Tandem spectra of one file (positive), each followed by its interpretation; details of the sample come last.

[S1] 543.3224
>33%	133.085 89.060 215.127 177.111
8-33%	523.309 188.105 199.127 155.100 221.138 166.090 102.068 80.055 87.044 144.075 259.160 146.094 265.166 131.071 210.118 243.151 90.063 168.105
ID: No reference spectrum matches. No confident formula. By mass alone: 131.071 C6H11O3+, 89.060 C4H9O2+, 87.044 C4H7O2+. Commonly read as 89.060 (polyethylene glycol unit), though other structures fit. Elutes at 3.9 min.

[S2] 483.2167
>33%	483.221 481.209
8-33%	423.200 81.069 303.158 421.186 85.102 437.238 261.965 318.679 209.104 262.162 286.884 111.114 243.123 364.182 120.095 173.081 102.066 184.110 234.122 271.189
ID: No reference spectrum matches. No confident formula. By mass alone: 102.066 C3H8N3O+, 85.102 C6H13+, 81.069 C6H9+. Elutes at 4.7 min.

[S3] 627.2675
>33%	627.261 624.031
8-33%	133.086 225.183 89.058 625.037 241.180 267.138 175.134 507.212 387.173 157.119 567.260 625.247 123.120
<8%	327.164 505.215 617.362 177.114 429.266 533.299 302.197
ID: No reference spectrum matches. No confident formula. Elutes at 4.7 min.

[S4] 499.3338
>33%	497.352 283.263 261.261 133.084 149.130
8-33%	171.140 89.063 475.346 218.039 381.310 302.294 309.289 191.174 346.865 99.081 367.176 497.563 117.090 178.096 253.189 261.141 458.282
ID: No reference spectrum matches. No confident formula. By mass alone: 99.081 C6H11O+. Elutes at 7.5 min.

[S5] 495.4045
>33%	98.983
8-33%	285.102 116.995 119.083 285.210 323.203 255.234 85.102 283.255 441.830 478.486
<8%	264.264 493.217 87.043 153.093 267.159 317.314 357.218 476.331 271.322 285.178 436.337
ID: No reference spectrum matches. No confident formula. By mass alone: 87.043 C4H7O2+, 85.102 C6H13+. Elutes at 9.4 min.

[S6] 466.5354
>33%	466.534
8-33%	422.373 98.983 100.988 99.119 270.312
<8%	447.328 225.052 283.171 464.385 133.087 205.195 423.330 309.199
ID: Best ion formula, uncertain: C32H68N+. This scan alone may not settle the call. Elutes at 10.1 min.

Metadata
Species: Homo sapiens
Instrument: maXis impact HD
Method: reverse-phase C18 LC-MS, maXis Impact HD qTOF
Extract: 90% ethanol-water
Material: stool (fecal swab)
Study: American Gut Phase 1 - Metabolomics
Keywords: human, stool, fecal, metabolome
